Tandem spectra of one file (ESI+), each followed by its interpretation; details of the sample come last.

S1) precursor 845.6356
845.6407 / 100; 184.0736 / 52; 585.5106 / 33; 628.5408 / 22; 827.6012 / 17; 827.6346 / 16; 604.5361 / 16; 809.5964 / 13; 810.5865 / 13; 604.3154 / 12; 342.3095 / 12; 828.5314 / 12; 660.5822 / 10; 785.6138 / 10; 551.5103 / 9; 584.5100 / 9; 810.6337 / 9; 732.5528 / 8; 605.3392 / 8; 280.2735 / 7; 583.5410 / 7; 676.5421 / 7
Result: C46H90N2O9P+; most likely C46H86NO9P as [M+NH4]+. No structure assigned. Confidence 0.76. RT 6.1 min.
Assigned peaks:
  184.0736 C5H15NO4P+
  583.5410 C35H71N2O4+
  628.5408 C37H75NO4P+
  732.5528 C40H79NO8P+
  785.6138 C44H86N2O7P+ (loss of C2H4O2)
  809.5964 C46H84NO8P+•
  827.6012 C46H86NO9P+•
  845.6407 C46H90N2O9P+ precursor

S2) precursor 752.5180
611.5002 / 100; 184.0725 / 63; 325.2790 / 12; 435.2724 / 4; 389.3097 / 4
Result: The ion is C42H75NO8P+. RT 6.2 min.

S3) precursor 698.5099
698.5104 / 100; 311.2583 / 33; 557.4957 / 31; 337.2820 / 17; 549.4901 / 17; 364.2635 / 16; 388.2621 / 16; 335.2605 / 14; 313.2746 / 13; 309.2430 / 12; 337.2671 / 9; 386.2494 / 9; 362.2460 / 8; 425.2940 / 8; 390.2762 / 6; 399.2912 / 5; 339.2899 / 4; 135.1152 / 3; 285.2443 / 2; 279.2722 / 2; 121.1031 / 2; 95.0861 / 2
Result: A weak lead: PE O-34:4, C39H72NO7P, [M+H]+. A better scan would help confirm this. Confidence 0.51. RT 6.3 min.
Assigned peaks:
  95.0861 C7H11+
  285.2443 C17H33O3+
  309.2430 C19H33O3+
  311.2583 C19H35O3+
  313.2746 C19H37O3+
  339.2899 C21H39O3+
  388.2621 C20H39NO4P+
  390.2762 C20H41NO4P+
  549.4901 C35H65O4+
  557.4957 C37H65O3+
  698.5104 C39H73NO7P+ precursor

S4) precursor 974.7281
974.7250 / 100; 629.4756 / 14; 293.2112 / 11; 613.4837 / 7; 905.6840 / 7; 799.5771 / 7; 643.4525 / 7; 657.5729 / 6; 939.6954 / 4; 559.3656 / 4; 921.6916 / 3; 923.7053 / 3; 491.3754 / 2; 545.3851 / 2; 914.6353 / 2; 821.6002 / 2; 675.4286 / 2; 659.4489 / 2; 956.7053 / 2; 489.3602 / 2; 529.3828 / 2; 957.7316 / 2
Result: Mass differences fit H2O + NH3 to 939.6954. No formula scored well. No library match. RT 6.4 min.

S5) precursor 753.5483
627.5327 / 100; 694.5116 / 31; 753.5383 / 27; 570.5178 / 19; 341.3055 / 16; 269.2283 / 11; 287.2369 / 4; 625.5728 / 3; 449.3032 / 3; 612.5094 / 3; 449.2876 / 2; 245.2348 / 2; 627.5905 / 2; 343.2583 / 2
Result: Best ion formula, uncertain: C40H80O10P+. The selected precursor is its M+2 isotope peak. RT 6.4 min.

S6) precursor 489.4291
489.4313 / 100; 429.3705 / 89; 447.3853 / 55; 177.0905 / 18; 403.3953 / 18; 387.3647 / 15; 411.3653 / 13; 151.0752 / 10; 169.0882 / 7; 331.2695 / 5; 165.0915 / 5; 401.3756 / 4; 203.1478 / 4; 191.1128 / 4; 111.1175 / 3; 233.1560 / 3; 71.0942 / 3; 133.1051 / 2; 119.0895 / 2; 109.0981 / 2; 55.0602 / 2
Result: Mass differences fit C3H6 to 447.3853. Tentative formulas, best first: C32H57O3+ (67% of fragment height). If right, neutral C32H56O3, [M+H]+. Assuming C32H57O3+: fragments: 447.3853 C29H51O3+, 429.3705 C29H49O2+, 411.3653 C29H47O+, 403.3953 C28H51O+, 387.3647 C27H47O+, 177.0905 C11H13O2+, 165.0915 C10H13O2+, 151.0752 C9H11O2+. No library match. RT 6.4 min.

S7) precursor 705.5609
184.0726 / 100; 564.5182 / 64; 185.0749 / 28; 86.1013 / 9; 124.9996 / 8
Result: Probably PC O-31:1, C39H78NO7P, as [M+H]+. The selected precursor is its M+1 isotope peak. Confidence 0.75. RT 6.6 min.

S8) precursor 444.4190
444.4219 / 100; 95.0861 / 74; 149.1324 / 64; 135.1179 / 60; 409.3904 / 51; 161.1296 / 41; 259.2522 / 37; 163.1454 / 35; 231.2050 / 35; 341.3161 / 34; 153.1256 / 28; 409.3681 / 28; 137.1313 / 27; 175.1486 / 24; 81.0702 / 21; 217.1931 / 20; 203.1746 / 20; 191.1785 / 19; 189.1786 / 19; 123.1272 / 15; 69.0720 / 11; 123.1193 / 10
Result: Best ion formula, uncertain: C30H54NO+. RT 6.6 min.

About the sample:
Organism: Rattus norvegicus
Sample: material: mammary gland fat pad; method: QTOF positive mode
Project: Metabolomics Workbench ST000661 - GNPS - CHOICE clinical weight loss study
Tags: Metabolomics Workbench, ST000661, MS analysis
